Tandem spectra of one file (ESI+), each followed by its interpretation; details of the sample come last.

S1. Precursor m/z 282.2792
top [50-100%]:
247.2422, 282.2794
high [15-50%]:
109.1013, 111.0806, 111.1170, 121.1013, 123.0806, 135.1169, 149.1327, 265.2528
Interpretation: Tentatively the lipid FA 18:1 amide (C18H35NO, [M+H]+). RT 8.2 min.
Fragment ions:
  109.1013 = C8H13+ (C10H23NO lost)
  111.0806 = C7H11O+ (C11H25N lost)
  111.1170 = C8H15+ (C10H21NO lost)
  121.1013 = C9H13+ (C9H23NO lost)
  123.0806 = C8H11O+ (C10H25N lost)
  135.1169 = C10H15+ (C8H21NO lost)
  149.1327 = C11H17+ (C7H19NO lost)
  247.2422 = C18H31+ (H2O + NH3 lost)
  265.2528 = C18H33O+ (NH3 lost)
  282.2794 = C18H36NO+ precursor

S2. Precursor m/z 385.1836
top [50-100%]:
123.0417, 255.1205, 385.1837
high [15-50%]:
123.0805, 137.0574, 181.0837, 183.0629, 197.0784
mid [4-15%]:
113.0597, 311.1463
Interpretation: Ion formula probably C17H30NaO8+. RT 8.3 min.
Fragment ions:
  113.0597 = C6H9O2+
  123.0417 = C5H8NaO2+
  123.0805 = C8H11O+
  137.0574 = C6H10NaO2+
  181.0837 = C8H14NaO3+
  183.0629 = C7H12NaO4+
  197.0784 = C8H14NaO4+ (C9H16O4 lost)
  255.1205 = C11H20NaO5+ (C6H10O3 lost)
  311.1463 = C14H24NaO6+ (C3H6O2 lost)
  385.1837 = C17H30NaO8+ precursor

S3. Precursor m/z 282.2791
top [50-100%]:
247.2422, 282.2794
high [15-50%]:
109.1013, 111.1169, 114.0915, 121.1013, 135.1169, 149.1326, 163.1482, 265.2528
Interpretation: Tentatively the lipid FA 18:1 amide (C18H35NO, [M+H]+). RT 8.3 min.
Fragment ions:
  109.1013 = C8H13+ (C10H23NO lost)
  111.1169 = C8H15+ (C10H21NO lost)
  114.0915 = C6H12NO+ (C12H24 lost)
  121.1013 = C9H13+ (C9H23NO lost)
  135.1169 = C10H15+ (C8H21NO lost)
  149.1326 = C11H17+ (C7H19NO lost)
  247.2422 = C18H31+ (H2O + NH3 lost)
  265.2528 = C18H33O+ (NH3 lost)
  282.2794 = C18H36NO+ precursor

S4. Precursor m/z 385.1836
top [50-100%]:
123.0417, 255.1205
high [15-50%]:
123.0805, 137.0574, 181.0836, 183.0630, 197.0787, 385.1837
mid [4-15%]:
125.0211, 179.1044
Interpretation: Ion formula probably C17H30NaO8+. RT 8.4 min.
Fragment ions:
  123.0417 = C5H8NaO2+
  123.0805 = C8H11O+
  125.0211 = C4H6NaO3+
  137.0574 = C6H10NaO2+
  179.1044 = C9H16NaO2+
  181.0836 = C8H14NaO3+
  183.0630 = C7H12NaO4+
  197.0787 = C8H14NaO4+ (C9H16O4 lost)
  255.1205 = C11H20NaO5+ (C6H10O3 lost)
  385.1837 = C17H30NaO8+ precursor

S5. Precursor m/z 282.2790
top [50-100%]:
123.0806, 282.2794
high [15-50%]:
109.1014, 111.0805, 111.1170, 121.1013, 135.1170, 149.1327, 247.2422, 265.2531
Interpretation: Tentatively the lipid FA 18:1 amide (C18H35NO, [M+H]+). RT 8.5 min.
Fragment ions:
  109.1014 = C8H13+ (C10H23NO lost)
  111.0805 = C7H11O+ (C11H25N lost)
  111.1170 = C8H15+ (C10H21NO lost)
  121.1013 = C9H13+ (C9H23NO lost)
  123.0806 = C8H11O+ (C10H25N lost)
  135.1170 = C10H15+ (C8H21NO lost)
  149.1327 = C11H17+ (C7H19NO lost)
  247.2422 = C18H31+ (H2O + NH3 lost)
  265.2531 = C18H33O+ (NH3 lost)
  282.2794 = C18H36NO+ precursor

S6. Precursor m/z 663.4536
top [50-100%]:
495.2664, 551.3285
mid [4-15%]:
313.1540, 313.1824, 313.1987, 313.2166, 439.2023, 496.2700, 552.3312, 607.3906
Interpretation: [M+H]+ of C42H63O4P, probably Tris(2,4-di-tert-butylphenyl)phosphate, CC(C)(C)c1ccc(OP(=O)(Oc2ccc(C(C)(C)C)cc2C(C)(C)C)Oc2ccc(C(C)(C)C)cc2C(C)(C)C)c(C(C)(C)C)c1. Class: Organic phosphoric acids and derivatives. RT 8.7 min.
Fragment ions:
  439.2023 = C26H32O4P+
  495.2664 = C30H40O4P+ (C12H24 lost)
  551.3285 = C34H48O4P+ (C8H16 lost)
  607.3906 = C38H56O4P+ (C4H8 lost)
Chance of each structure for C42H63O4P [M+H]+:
  Tris(2,4-di-tert-butylphenyl)phosphate, CC(C)(C)c1ccc(OP(=O)(Oc2ccc(C(C)(C)C)cc2C(C)(C)C)Oc2ccc(C(C)(C)C)cc2C(C)(C)C)c(C(C)(C)C)c1 (0.81)
  none of these (0.19)

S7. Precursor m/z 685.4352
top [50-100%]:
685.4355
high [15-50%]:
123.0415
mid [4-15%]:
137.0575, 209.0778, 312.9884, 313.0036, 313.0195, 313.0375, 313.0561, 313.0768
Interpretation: Ion formula probably C42H63NaO4P+. This ion alone may not settle the call. RT 10.7 min.

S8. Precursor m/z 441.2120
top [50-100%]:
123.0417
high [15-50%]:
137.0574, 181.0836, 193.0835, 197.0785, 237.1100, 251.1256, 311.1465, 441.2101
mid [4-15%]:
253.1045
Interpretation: Likely formula C20H34O9 ([M+Na]+, ion C20H34NaO9+). RT 10.8 min.
Fragment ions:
  123.0417 = C5H8NaO2+
  137.0574 = C6H10NaO2+
  181.0836 = C8H14NaO3+
  193.0835 = C9H14NaO3+
  197.0785 = C8H14NaO4+
  237.1100 = C11H18NaO4+
  251.1256 = C12H20NaO4+ (C8H14O5 lost)
  253.1045 = C11H18NaO5+ (C9H16O4 lost)
  311.1465 = C14H24NaO6+ (C6H10O3 lost)
  441.2101 = C20H34NaO9+ precursor

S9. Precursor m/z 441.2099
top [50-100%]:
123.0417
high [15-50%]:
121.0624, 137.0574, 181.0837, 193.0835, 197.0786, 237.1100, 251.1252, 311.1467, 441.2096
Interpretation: Likely formula C20H34O9 ([M+Na]+, ion C20H34NaO9+). RT 10.8 min.
Fragment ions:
  121.0624 = C6H10NaO+
  123.0417 = C5H8NaO2+
  137.0574 = C6H10NaO2+
  181.0837 = C8H14NaO3+
  193.0835 = C9H14NaO3+
  197.0786 = C8H14NaO4+
  237.1100 = C11H18NaO4+
  251.1252 = C12H20NaO4+ (C8H14O5 lost)
  311.1467 = C14H24NaO6+ (C6H10O3 lost)
  441.2096 = C20H34NaO9+ precursor

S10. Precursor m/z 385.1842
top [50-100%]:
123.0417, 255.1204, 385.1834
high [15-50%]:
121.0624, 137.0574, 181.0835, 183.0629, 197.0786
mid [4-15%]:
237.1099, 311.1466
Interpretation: Ion formula probably C17H30NaO8+. RT 10.8 min.
Fragment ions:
  121.0624 = C6H10NaO+
  123.0417 = C5H8NaO2+
  137.0574 = C6H10NaO2+
  181.0835 = C8H14NaO3+
  183.0629 = C7H12NaO4+
  197.0786 = C8H14NaO4+ (C9H16O4 lost)
  237.1099 = C11H18NaO4+ (C6H12O4 lost)
  255.1204 = C11H20NaO5+ (C6H10O3 lost)
  311.1466 = C14H24NaO6+ (C3H6O2 lost)
  385.1834 = C17H30NaO8+ precursor

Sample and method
Species: Bacillus sp. OK838
Acquired on: Q Exactive
This injection: method: C18 reverse phase, positive mode, Q Exactive; material: culture supernatant; strain: Bacillus sp. OK838; medium: R2A; extract: methanol-water (1:1)
Title: Populus trees 153 microbial isolates
Keywords: Populus tree, Plant-microbiome
